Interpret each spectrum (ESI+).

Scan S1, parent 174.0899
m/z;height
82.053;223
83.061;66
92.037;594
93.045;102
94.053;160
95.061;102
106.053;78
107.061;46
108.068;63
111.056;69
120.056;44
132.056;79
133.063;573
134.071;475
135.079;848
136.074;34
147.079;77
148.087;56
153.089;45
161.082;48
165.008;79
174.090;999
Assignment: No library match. Formula: undetermined. Small ions: 134.071 C7H8N3+, 132.056 C7H6N3+, 120.056 C6H6N3+, 107.061 C6H7N2+, 95.061 C5H7N2+. Eluted at 443 s.

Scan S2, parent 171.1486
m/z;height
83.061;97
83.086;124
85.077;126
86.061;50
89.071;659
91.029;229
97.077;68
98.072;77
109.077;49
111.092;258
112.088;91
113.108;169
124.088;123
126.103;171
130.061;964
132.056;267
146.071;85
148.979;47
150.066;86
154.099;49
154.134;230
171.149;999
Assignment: Best ion formula, uncertain: C9H19N2O+. A better scan would help confirm this. Eluted at 444 s.

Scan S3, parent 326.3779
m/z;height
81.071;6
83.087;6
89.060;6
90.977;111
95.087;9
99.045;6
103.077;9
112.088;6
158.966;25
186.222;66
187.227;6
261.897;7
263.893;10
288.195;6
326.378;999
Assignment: Best ion formula, uncertain: C22H48N+. Eluted at 446 s.

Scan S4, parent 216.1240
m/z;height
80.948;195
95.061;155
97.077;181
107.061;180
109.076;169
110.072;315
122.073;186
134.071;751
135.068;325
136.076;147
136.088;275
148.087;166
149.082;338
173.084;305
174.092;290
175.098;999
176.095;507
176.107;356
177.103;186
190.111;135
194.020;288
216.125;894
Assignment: Composition C11H14N5+; not identified further. A better scan would help confirm this. Eluted at 446 s.

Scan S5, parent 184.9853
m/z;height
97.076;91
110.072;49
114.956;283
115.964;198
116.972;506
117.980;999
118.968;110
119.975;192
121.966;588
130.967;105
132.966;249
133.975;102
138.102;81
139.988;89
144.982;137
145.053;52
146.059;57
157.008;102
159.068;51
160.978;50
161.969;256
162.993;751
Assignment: Likely inorganic or metal-containing ion. Eluted at 447 s.

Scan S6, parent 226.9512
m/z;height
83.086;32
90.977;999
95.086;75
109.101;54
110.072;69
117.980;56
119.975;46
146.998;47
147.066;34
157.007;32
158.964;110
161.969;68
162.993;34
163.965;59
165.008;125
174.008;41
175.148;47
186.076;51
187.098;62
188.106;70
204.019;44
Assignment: Likely salt cluster ion: C3HO4F3Na3+. A better scan would help confirm this. Eluted at 452 s.

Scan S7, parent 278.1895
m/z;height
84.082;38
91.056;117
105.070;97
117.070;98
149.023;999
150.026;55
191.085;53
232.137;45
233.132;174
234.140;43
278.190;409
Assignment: Composition C20H24N+; not identified further. Some main peaks are unassigned, so the spectrum may be mixed. Eluted at 452 s.

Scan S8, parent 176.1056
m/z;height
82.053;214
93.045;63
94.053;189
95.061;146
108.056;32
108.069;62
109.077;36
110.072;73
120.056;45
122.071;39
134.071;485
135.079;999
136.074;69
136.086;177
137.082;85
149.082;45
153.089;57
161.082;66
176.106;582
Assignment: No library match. Formula: undetermined. Small ions: 137.082 C6H9N4+, 136.086 C7H10N3+, 134.071 C7H8N3+, 110.072 C5H8N3+. Eluted at 455 s.

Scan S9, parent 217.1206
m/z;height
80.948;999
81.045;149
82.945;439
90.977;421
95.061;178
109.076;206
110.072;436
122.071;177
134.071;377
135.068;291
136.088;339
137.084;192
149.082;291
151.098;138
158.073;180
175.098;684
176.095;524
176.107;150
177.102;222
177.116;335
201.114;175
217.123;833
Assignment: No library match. Formula: undetermined. Small ions: 149.082 C7H9N4+, 134.071 C7H8N3+, 122.071 C6H8N3+, 110.072 C5H8N3+, 109.076 C6H9N2+, 95.061 C5H7N2+, 81.045 C4H5N2+. Eluted at 459 s.

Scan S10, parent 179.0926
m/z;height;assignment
95.061;225;C5H7N2+ (C3H4N2O lost)
96.056;80;C4H6N3+ (C4H5NO lost)
97.076;138;C5H9N2+ (C3H2N2O lost)
109.076;69;C6H9N2+ (C2H2N2O lost)
110.072;261;C5H8N3+ (C3H3NO lost)
111.092;139;C6H11N2+ (C2N2O lost)
112.087;212;C5H10N3+ (C3HNO lost)
116.972;100;
119.049;71;
120.056;72;C6H6N3+ (C2H5NO lost)
121.076;70;C7H9N2+ (CH2N2O lost)
122.071;116;C6H8N3+ (C2H3NO lost)
136.087;298;C7H10N3+ (HNCO lost)
137.082;999;C6H9N4+ (C2H2O lost)
137.106;123;
138.102;277;
139.061;103;C5H7N4O+ (C3H4 lost)
139.098;136;
161.082;77;C8H9N4+ (H2O lost)
162.102;118;
163.097;93;
179.093;257;C8H11N4O+ (precursor)
Assignment: Best ion formula, uncertain: C8H11N4O+. Eluted at 459 s.

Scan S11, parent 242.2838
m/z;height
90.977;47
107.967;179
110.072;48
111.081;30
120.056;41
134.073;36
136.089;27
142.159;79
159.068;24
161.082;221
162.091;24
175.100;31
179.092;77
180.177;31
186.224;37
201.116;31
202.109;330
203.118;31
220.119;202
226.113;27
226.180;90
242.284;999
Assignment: Best ion formula, uncertain: C16H36N+. Eluted at 459 s.

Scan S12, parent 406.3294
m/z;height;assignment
81.020;65;
89.061;56;
90.978;47;
110.073;43;
112.088;42;
135.004;76;
250.180;41;
360.324;804;C22H43NNaO+ (CH2O2 lost)
361.327;271;
365.141;51;
389.460;50;
406.329;999;C23H45NNaO3+ (precursor)
Assignment: Best ion formula, uncertain: C23H45NNaO3+. A better scan would help confirm this. Eluted at 460 s.

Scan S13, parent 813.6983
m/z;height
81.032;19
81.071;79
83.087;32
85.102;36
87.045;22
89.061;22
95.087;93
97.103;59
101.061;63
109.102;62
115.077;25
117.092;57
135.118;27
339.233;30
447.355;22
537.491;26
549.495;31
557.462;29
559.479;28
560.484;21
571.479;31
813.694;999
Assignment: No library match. Formula: undetermined. Small ions: 117.092 C6H13O2+. Eluted at 463 s.

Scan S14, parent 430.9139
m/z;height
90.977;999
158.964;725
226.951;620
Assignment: Likely salt cluster ion: C6H6O12Na7+. Eluted at 464 s.

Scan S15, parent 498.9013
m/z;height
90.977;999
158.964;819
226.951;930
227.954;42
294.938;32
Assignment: Likely salt cluster ion: C7H3O10F6Na6+. Eluted at 465 s.

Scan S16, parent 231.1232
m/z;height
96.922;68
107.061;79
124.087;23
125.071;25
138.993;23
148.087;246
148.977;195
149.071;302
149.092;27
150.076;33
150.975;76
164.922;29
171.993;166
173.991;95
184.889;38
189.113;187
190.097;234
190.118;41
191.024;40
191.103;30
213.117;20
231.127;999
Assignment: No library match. Ranked ion formulas (unconfirmed): C12H15N4O+ 0.53. The first would be C12H14N4O as [M+H]+. Assuming C12H15N4O+: peaks explained: 190.097 C10H12N3O+, 189.113 C10H13N4+, 149.071 C8H9N2O+, 148.087 C8H10N3+, 125.071 C6H9N2O+, 124.087 C6H10N3+, 107.061 C6H7N2+. Neutral losses: C2H2O to 189.113. Eluted at 465 s.

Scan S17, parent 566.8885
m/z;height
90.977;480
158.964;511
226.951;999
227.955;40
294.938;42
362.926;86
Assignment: Likely inorganic or metal-containing ion. Eluted at 465 s.

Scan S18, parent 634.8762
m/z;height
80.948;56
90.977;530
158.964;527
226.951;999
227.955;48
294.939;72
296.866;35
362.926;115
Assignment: Likely inorganic or metal-containing ion. Eluted at 466 s.

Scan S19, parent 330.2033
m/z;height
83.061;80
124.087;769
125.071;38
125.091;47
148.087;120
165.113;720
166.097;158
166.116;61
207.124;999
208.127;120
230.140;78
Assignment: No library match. Formula: undetermined. Small ions: 166.097 C8H12N3O+, 124.087 C6H10N3+, 83.061 C4H7N2+. Eluted at 467 s.

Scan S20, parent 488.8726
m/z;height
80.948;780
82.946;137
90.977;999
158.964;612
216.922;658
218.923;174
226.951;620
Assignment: Likely inorganic or metal-containing ion. Eluted at 467 s.

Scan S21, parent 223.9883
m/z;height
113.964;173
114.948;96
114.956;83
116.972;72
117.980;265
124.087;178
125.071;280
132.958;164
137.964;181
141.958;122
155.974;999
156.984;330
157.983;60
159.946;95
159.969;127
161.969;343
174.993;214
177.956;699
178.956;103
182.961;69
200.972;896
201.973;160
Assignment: Likely inorganic or metal-containing ion. Eluted at 467 s.

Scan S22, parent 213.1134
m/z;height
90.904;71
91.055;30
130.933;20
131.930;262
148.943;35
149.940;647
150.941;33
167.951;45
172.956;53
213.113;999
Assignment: Likely inorganic or metal-containing ion. Eluted at 467 s.

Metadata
Instrument: Orbitrap (Q-Exactive)
Study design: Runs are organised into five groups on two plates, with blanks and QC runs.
Run type: blank
